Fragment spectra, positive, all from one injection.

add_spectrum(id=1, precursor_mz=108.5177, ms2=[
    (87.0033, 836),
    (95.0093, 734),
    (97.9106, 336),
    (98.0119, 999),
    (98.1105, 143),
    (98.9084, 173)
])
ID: Likely inorganic or metal-containing ion. This scan alone may not settle the call. Observed at 10.0 min.

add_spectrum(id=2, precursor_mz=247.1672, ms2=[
    (107.0651, 82),
    (123.0895, 55),
    (124.0862, 999, "C6H10N3+"),
    (125.0890, 152),
    (155.9466, 63),
    (165.1138, 92, "C8H13N4+"),
    (172.8314, 65),
    (197.0064, 57),
    (206.1440, 98),
    (247.1652, 651, "C12H19N6+ (precursor)")
])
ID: Tentative composition C12H19N6+. This scan alone may not settle the call. Observed at 10.0 min.

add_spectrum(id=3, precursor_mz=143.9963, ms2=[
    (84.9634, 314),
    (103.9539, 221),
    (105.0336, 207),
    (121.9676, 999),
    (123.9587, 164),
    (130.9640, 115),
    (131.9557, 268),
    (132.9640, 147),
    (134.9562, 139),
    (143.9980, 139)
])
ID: Likely inorganic or metal-containing ion. This scan alone may not settle the call. Observed at 10.0 min.

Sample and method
MS platform: maXis
Method: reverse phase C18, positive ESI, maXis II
Run type: blank
Data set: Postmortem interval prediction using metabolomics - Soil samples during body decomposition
